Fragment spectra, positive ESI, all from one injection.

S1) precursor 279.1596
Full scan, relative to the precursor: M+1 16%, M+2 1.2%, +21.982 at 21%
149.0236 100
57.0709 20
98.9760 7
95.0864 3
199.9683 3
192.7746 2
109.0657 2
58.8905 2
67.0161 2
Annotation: [M+H]+ of C16H22O4; best candidate, uncertain: MEHP, CCCCC(CC)COC(=O)c1ccccc1C(=O)O. Class: Benzene and substituted derivatives. Eluted at 86 s. Collision energy 30.
Ranked candidates for C16H22O4 [M+H]+: MEHP, CCCCC(CC)COC(=O)c1ccccc1C(=O)O: 0.53 | Dibutyl phthalate, CCCCOC(=O)c1ccccc1C(=O)OCCCC: 0.08 | Octyl hydrogen phthalate, CCCCCCCCOC(=O)c1ccccc1C(=O)O: 0.06 | Diisobutyl phthalate, CC(C)COC(=O)c1ccccc1C(=O)OCC(C)C: 0.04 | none of these: 0.29
Fragment ions: m/z 57.0709 C4H9+ | m/z 149.0236 C8H5O3+

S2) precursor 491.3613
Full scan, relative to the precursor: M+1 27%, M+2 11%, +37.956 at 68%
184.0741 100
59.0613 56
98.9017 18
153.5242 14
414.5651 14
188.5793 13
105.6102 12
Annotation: Tentatively the lipid SM 20:0;O2 (C25H53N2O6P, [M+H-H2O]+). Eluted at 87 s. Collision energy 30.
Fragment ions: m/z 59.0613 C2H7N2+ | m/z 184.0741 C5H15NO4P+

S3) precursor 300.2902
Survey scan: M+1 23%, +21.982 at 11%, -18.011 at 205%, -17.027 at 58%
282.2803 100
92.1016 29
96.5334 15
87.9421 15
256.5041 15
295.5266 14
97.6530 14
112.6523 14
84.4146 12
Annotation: Composition C18H38NO2+; not identified further. Some main peaks are unassigned, so the spectrum may be mixed. Eluted at 87 s. Collision energy 30.

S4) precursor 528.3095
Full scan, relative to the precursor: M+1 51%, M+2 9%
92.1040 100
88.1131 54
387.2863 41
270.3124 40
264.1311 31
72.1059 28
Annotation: Best ion formula, uncertain: C27H47NO7P+. A better scan would help confirm this. Some main peaks are unassigned, so the spectrum may be mixed. Eluted at 88 s. Collision energy 30.

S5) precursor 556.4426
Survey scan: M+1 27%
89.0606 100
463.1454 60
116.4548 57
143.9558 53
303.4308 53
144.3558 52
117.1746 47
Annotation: Likely formula C28H58O9 ([M+NH4]+, ion C28H62NO9+). Some main peaks are unassigned, so the spectrum may be mixed. Eluted at 88 s. Collision energy 30.

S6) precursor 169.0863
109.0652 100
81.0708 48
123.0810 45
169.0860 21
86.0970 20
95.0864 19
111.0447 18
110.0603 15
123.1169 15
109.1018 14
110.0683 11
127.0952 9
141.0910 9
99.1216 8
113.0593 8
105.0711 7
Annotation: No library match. No formula scored well. Mass differences fit CH2O2 to 123.0810, C2H4O2 to 109.0652. Fragments with one fitting formula: 123.0810 C8H11O+, 111.0447 C6H7O2+, 109.1018 C8H13+, 105.0711 C8H9+, 95.0864 C7H11+, 81.0708 C6H9+. The spectrum may be mixed. Eluted at 89 s. Collision energy 30.

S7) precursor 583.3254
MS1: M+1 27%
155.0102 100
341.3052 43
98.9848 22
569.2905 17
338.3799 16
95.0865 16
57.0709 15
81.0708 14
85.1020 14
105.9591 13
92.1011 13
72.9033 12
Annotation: Best ion formula, uncertain: C27H52O11P+. This ion alone may not settle the call. Eluted at 89 s. Collision energy 30.

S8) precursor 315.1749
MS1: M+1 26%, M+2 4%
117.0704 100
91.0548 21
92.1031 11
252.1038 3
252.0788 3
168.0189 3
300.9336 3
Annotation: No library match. Formula candidates: C23H23O+ (score 0.78, explains 58%). Assuming C23H23O+: main product ions: 117.0704 C9H9+, 91.0548 C7H7+. Eluted at 89 s. Collision energy 30.

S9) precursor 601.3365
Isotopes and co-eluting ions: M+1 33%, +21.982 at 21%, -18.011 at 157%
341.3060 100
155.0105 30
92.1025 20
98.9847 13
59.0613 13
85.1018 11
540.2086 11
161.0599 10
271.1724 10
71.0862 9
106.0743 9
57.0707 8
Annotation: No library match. Formula candidates: C28H50N4O8P+ (score 0.21, explains 84%). Fragments with one fitting formula: 85.1018 C6H13+, 71.0862 C5H11+, 59.0613 C2H7N2+, 57.0707 C4H9+. Eluted at 89 s. Collision energy 30.

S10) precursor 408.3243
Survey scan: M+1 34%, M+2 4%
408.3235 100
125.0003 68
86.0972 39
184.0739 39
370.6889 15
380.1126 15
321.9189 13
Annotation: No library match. Formula candidates: C21H47NO4P+ (score 0.63, explains 65%). Assuming C21H47NO4P+: fragments: 184.0739 C5H15NO4P+, 125.0003 C2H6O4P+, 86.0972 C5H12N+. Eluted at 90 s. Collision energy 30.

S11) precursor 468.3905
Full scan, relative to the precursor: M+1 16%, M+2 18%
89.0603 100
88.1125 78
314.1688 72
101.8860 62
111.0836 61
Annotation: Composition C24H54NO7+; not identified further. A better scan would help confirm this. Some main peaks are unassigned, so the spectrum may be mixed. Eluted at 91 s. Collision energy 30.

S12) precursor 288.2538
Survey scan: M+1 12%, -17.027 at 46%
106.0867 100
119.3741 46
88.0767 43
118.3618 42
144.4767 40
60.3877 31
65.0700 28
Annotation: Tentatively Lauryl diethanolamide, CCCCCCCCCCCC(=O)N(CCO)CCO or a related isomer (C16H33NO3, [M+H]+). Some main peaks are unassigned, so the spectrum may be mixed. Eluted at 91 s. Collision energy 30.

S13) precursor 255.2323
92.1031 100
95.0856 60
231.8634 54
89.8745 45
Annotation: Composition C16H31O2+; not identified further. A better scan would help confirm this. Some main peaks are unassigned, so the spectrum may be mixed. The spectrum may be mixed. Eluted at 91 s. Collision energy 30.

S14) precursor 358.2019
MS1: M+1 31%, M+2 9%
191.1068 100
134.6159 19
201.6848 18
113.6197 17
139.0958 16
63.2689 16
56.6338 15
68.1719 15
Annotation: Best ion formula, uncertain: C21H28NO4+. A better scan would help confirm this. Some main peaks are unassigned, so the spectrum may be mixed. Eluted at 92 s. Collision energy 30.

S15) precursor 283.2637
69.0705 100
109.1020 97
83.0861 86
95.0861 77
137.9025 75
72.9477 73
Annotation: Tentatively the lipid FA 18:1 (C18H34O2, [M+H]+). The spectrum may be mixed. Eluted at 93 s. Collision energy 30.
Fragment ions: m/z 69.0705 C5H9+ | m/z 83.0861 C6H11+ | m/z 95.0861 C7H11+ | m/z 109.1020 C8H13+

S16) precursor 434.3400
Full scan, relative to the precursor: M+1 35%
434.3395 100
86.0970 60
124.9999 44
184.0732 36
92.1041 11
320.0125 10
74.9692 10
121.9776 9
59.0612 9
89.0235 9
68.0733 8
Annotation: Likely formula C23H48NO4P ([M+H]+, ion C23H49NO4P+). Class: Organonitrogen compounds. Eluted at 94 s. Collision energy 30.
Ranked candidates for C23H48NO4P [M+H]+: oleylphosphocholine, CCCCCCCCC=CCCCCCCCCOP(=O)([O-])OCC[N+](C)(C)C: 0.14 | none of these: 0.86
Fragment ions: m/z 86.0970 C5H12N+ | m/z 124.9999 C2H6O4P+ | m/z 434.3395 C23H49NO4P+ precursor

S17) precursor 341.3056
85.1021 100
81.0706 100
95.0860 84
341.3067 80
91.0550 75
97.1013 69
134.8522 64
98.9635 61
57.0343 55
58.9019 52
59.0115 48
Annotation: Best ion formula, uncertain: C21H41O3+. The spectrum may be mixed. Eluted at 95 s. Collision energy 30.
Ranked candidates for C21H40O3 [M+H]+: Glycidyl stearate, CCCCCCCCCCCCCCCCCC(=O)OCC1CO1: 0.20 | [(Z)-octadec-9-enyl] 2-hydroxypropanoate, CCCCCCCCC=CCCCCCCCCOC(=O)C(C)O: 0.03 | none of these: 0.77
Fragment ions: m/z 57.0343 C3H5O+ | m/z 81.0706 C6H9+ | m/z 85.1021 C6H13+ | m/z 91.0550 C7H7+ | m/z 95.0860 C7H11+ | m/z 97.1013 C7H13+ | m/z 341.3067 C21H41O3+ precursor

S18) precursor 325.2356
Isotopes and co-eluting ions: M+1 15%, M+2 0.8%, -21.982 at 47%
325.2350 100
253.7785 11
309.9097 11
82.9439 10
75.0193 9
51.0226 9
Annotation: Composition C17H34NaO4+; not identified further. This ion alone may not settle the call. Eluted at 96 s. Collision energy 30.

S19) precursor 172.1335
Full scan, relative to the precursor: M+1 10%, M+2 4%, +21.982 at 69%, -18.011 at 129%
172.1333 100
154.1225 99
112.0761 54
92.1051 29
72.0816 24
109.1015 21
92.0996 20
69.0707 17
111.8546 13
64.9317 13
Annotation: Composition C9H18NO2+; not identified further. A better scan would help confirm this. Eluted at 96 s. Collision energy 30.

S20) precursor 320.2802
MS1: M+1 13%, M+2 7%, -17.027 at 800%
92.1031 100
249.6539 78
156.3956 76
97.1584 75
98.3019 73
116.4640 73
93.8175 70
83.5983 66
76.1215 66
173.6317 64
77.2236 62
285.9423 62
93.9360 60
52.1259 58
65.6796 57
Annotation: Best ion formula, uncertain: C17H38NO4+. This ion alone may not settle the call. Some main peaks are unassigned, so the spectrum may be mixed. Eluted at 97 s. Collision energy 30.

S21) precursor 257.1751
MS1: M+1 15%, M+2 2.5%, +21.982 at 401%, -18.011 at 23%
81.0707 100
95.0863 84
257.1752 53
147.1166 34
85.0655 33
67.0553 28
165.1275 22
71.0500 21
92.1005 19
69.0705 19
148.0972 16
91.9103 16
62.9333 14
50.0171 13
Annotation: Best ion formula, uncertain: C14H25O4+. Eluted at 97 s. Collision energy 30.
Fragment ions: m/z 67.0553 C5H7+ | m/z 69.0705 C5H9+ | m/z 71.0500 C4H7O+ | m/z 81.0707 C6H9+ | m/z 85.0655 C5H9O+ | m/z 95.0863 C7H11+ | m/z 165.1275 C11H17O+ loss of C3H8O3 | m/z 257.1752 C14H25O4+ precursor

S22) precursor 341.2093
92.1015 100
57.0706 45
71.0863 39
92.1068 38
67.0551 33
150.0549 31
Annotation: Composition C17H34KO4+; not identified further. This ion alone may not settle the call. Some main peaks are unassigned, so the spectrum may be mixed. The spectrum may be mixed. Eluted at 97 s. Collision energy 30.

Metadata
Species: Homo sapiens
Mass spectrometer: Thermo Q Exactive Orbitrap
Strain: A375
Extract: methanol
Material: melanoma cells
Method: positive ion mode, C18 reversed phase
Sample: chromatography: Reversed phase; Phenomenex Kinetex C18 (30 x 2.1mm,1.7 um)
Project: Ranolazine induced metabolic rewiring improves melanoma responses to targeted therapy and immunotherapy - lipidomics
